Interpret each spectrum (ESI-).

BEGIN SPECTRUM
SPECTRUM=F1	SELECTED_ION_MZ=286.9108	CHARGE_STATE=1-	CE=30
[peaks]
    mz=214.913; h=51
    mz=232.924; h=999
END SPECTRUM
Likely inorganic or metal-containing ion. This scan alone may not settle the call. It comes off at 237 s.

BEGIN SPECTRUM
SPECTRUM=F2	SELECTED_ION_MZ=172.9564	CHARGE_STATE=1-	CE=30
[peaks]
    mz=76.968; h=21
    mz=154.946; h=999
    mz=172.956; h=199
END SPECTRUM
Tentative composition C7H3Cl2O-. Possibly formed in the source. It comes off at 237 s.

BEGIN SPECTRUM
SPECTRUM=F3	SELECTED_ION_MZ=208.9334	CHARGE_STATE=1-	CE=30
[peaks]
    mz=99.004; h=191
    mz=126.999; h=534
    mz=135.835; h=207
    mz=154.945; h=476
    mz=172.957; h=999; annotation=C7H3Cl2O- (HCl lost)
END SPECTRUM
Ion C7H4Cl3O-, likely [M-H]- of C7H5Cl3O; structure open. This scan alone may not settle the call. It comes off at 237 s.

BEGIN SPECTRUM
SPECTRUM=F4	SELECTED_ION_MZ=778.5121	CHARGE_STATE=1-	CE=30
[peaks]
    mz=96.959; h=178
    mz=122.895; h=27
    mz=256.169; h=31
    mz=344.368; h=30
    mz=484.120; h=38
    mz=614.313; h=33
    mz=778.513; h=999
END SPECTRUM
Tentative composition C40H76NO11S-. It comes off at 236 s.

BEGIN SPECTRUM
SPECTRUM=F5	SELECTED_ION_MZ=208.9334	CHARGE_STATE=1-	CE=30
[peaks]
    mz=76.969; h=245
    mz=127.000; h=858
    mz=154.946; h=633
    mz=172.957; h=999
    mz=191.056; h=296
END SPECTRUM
Tentative composition C7H4Cl3O-. This scan alone may not settle the call. It comes off at 235 s.

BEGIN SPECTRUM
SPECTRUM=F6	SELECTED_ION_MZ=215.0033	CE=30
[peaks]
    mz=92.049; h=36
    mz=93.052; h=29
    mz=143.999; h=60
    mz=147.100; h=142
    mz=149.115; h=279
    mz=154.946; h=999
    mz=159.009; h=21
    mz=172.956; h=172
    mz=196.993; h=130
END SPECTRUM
Ranked ion formulas (unconfirmed): C10H9Cl2O- (score 0.48, explains 45%); C9H9ClO2P- (score 0.11, explains 45%). The spectrum may be mixed. It comes off at 238 s.

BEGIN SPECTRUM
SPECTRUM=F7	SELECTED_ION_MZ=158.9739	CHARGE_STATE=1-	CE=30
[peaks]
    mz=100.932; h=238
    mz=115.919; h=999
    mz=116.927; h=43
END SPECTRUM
Likely inorganic or metal-containing ion. It comes off at 236 s.

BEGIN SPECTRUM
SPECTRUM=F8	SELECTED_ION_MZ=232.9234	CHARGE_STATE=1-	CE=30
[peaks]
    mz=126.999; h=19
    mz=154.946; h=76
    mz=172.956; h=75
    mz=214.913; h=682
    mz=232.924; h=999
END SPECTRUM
Likely inorganic or metal-containing ion. It comes off at 237 s.

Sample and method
Instrument: Thermo Q Exactive Plus Orbitrap
Sample: run type: pooled QC; method: CSH, negative mode; material: Jejunum
Project: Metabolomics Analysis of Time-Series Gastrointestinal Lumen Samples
